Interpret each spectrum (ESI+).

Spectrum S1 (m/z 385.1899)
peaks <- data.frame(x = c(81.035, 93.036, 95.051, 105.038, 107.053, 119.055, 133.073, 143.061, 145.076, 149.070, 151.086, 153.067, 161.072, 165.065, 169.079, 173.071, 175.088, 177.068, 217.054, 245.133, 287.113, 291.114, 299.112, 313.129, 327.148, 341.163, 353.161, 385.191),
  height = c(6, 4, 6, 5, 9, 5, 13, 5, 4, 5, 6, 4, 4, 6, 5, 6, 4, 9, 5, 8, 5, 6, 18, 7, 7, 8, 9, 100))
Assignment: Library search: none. No confident formula. By mass alone: 145.076 C9H9N2+, 143.061 C9H7N2+. Retention time: 3.5 min.

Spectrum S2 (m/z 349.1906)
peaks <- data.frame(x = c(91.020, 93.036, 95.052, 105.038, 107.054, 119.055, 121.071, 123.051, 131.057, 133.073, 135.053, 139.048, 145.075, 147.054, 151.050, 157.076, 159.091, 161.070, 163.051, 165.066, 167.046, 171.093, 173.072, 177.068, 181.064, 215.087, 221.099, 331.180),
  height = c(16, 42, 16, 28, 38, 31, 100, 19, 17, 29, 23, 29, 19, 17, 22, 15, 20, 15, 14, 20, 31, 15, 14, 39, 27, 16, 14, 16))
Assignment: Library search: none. No confident formula. Losses from the precursor: H2O to 331.180. By mass alone: 157.076 C10H9N2+. Retention time: 3.5 min.

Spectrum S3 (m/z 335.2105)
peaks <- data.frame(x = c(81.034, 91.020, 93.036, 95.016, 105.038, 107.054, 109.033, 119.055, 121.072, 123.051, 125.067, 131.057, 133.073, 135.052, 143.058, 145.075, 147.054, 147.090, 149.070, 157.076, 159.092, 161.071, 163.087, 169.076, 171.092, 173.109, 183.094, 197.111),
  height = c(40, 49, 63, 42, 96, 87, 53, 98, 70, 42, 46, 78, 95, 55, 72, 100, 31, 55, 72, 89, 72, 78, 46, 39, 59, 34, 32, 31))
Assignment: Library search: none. No confident formula. By mass alone: 169.076 C11H9N2+, 157.076 C10H9N2+, 81.034 C5H5O+. Retention time: 3.5 min.

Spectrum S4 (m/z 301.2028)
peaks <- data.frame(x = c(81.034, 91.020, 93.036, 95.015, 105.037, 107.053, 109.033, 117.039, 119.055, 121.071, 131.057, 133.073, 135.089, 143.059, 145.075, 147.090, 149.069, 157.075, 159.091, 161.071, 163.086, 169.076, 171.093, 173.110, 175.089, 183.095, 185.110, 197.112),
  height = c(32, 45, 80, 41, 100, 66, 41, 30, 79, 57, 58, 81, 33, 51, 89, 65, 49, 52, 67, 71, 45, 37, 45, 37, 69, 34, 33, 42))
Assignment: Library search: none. No confident formula. By mass alone: 81.034 C5H5O+. Retention time: 3.6 min.

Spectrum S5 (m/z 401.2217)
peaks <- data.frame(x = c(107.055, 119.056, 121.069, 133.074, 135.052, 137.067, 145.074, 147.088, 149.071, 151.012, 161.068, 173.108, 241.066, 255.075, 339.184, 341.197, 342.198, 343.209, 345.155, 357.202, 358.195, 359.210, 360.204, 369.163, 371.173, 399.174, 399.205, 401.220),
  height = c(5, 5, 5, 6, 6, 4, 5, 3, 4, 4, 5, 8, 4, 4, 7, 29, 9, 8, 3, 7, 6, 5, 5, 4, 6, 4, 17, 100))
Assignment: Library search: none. No confident formula. Losses from the precursor: C2H2O to 359.210. Retention time: 3.6 min.

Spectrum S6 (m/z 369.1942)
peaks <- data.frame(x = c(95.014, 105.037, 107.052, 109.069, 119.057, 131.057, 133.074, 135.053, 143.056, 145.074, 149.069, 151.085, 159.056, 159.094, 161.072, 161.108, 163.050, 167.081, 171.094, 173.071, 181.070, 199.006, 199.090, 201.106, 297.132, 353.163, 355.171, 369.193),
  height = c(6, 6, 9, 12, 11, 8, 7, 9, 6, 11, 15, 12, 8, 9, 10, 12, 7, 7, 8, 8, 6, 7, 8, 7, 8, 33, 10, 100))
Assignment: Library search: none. No confident formula. By mass alone: 167.081 C8H11N2O2+, 161.108 C10H13N2+. Retention time: 3.7 min.

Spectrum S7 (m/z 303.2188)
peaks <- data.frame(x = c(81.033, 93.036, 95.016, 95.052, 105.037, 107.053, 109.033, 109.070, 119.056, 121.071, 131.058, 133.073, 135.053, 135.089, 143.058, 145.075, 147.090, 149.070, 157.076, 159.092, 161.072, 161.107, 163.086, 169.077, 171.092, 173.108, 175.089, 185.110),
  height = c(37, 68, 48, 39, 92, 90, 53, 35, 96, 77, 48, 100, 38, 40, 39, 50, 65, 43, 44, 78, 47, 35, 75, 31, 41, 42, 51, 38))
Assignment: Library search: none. No confident formula. By mass alone: 171.092 C11H11N2+, 161.107 C10H13N2+, 157.076 C10H9N2+, 81.033 C5H5O+. Retention time: 3.7 min.

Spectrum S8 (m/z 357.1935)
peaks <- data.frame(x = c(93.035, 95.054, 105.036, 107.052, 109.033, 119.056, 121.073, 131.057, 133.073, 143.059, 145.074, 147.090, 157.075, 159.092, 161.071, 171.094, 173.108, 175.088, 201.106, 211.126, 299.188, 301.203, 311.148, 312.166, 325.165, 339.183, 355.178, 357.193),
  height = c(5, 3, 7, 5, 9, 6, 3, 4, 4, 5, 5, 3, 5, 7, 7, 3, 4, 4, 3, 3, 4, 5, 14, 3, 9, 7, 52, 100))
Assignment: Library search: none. Formula candidates: C17H30N2O4P+ 0.22. Losses from the precursor: H2O to 339.183. By mass alone: 173.108 C11H13N2+, 161.071 C9H9N2O+. Retention time: 3.8 min.

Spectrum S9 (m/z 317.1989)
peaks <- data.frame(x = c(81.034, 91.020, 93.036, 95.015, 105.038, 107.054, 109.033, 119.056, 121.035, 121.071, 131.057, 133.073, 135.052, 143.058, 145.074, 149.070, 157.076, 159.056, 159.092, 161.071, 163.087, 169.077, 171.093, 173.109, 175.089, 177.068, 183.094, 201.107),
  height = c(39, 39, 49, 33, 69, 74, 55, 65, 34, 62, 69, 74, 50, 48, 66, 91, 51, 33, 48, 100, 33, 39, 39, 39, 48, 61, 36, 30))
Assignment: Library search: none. No confident formula. By mass alone: 157.076 C10H9N2+, 81.034 C5H5O+. Retention time: 3.8 min.

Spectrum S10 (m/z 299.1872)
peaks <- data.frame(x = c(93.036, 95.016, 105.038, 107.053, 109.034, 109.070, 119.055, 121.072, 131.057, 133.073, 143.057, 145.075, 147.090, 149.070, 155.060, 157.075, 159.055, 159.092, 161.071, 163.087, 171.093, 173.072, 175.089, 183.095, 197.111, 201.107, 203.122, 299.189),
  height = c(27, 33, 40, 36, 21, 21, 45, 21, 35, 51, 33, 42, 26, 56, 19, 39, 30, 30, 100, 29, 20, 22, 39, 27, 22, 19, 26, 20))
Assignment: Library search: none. No confident formula. Retention time: 3.8 min.

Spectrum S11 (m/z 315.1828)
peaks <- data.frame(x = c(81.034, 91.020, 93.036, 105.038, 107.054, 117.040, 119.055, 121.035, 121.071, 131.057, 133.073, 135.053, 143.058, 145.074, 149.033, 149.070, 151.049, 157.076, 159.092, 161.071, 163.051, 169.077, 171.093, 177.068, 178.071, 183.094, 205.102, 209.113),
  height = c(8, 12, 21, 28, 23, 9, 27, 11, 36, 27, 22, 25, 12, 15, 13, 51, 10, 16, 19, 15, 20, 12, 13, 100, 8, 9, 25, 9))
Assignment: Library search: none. No confident formula. By mass alone: 157.076 C10H9N2+, 81.034 C5H5O+. Retention time: 3.9 min.

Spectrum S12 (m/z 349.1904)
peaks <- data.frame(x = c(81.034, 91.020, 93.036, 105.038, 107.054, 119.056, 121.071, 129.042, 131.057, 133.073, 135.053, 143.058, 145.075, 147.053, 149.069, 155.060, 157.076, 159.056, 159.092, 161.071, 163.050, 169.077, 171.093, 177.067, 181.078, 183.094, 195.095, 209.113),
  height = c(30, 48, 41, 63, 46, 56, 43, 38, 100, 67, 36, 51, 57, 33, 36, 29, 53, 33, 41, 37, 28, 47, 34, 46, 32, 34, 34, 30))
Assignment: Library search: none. No confident formula. By mass alone: 157.076 C10H9N2+, 81.034 C5H5O+. Retention time: 4.0 min.

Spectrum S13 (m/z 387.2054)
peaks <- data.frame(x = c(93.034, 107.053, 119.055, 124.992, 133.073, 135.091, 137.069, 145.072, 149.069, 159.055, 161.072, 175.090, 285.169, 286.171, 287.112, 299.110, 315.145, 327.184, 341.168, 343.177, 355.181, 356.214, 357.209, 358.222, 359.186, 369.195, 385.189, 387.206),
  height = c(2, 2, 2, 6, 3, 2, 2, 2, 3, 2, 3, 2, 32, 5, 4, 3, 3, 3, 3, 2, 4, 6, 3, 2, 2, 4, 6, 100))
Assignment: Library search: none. No confident formula. Losses from the precursor: H2O to 369.195. Retention time: 4.0 min.

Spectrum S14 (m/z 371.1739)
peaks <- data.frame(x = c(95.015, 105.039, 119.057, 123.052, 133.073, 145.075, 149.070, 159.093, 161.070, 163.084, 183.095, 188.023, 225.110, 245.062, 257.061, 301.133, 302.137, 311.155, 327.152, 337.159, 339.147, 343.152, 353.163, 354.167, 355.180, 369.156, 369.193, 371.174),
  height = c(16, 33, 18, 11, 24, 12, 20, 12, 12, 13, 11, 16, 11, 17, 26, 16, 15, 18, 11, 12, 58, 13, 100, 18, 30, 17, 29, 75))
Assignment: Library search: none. No confident formula. Losses from the precursor: H2O to 353.163, CH4O to 339.147. Retention time: 4.1 min.

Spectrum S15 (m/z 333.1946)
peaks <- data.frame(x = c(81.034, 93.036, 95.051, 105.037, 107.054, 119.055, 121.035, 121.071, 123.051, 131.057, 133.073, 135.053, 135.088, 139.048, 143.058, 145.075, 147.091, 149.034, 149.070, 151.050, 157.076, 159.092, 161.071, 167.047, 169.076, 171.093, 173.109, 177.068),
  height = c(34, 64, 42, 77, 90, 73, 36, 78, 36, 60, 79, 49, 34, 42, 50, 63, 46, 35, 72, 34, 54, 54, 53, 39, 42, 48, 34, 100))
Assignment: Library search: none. No confident formula. By mass alone: 169.076 C11H9N2+, 157.076 C10H9N2+, 81.034 C5H5O+. Retention time: 4.2 min.

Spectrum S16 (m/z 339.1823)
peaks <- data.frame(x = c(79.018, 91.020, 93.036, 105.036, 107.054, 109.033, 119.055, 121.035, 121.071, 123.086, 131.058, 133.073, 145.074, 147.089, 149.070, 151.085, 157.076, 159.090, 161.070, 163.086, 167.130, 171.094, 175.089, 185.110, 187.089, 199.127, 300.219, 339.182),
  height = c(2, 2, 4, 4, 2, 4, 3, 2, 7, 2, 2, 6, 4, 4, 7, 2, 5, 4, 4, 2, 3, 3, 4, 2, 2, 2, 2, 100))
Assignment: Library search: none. No confident formula. By mass alone: 157.076 C10H9N2+, 79.018 C5H3O+. Retention time: 4.3 min.

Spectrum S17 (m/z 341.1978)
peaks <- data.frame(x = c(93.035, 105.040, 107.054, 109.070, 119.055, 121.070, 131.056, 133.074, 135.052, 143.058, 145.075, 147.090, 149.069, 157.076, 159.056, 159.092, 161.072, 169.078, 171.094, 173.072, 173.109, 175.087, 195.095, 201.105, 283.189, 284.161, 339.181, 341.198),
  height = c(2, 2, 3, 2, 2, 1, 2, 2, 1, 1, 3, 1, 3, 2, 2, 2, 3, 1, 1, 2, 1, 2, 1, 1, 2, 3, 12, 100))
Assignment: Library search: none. No confident formula. By mass alone: 157.076 C10H9N2+. Retention time: 4.3 min.

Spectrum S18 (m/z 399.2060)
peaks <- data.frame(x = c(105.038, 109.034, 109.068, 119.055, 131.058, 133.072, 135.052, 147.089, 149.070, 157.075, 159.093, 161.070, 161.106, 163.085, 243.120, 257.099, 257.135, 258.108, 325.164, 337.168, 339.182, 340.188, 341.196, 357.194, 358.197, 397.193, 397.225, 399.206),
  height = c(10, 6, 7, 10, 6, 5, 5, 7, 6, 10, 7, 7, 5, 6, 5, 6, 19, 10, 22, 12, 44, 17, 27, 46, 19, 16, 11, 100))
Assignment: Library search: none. No confident formula. Losses from the precursor: C2H2O to 357.194. Retention time: 4.3 min.

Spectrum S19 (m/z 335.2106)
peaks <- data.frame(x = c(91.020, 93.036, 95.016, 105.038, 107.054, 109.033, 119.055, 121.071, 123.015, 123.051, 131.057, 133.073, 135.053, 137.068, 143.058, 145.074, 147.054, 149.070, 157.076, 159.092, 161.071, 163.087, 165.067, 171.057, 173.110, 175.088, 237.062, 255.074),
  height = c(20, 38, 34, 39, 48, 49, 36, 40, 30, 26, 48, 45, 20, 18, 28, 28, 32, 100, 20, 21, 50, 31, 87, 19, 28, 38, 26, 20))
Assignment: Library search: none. No confident formula. By mass alone: 157.076 C10H9N2+. Retention time: 4.4 min.

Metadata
Species: Sarcophyton glaucum
Instrument: maXis
Preparation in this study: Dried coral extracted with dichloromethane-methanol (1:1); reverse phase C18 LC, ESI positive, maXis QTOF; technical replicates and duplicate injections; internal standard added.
Strain: S. glaucum clade D
Extract: dichloromethane-methanol (1:1)
Latitude and longitude as deposited: 7.21 N, 134.38 E
Setting: Neco Channel
Method: C18 reverse phase, ESI positive, maXis
Material: soft coral crude extract
Project: Sarcophyton coral samples from Palau
Repository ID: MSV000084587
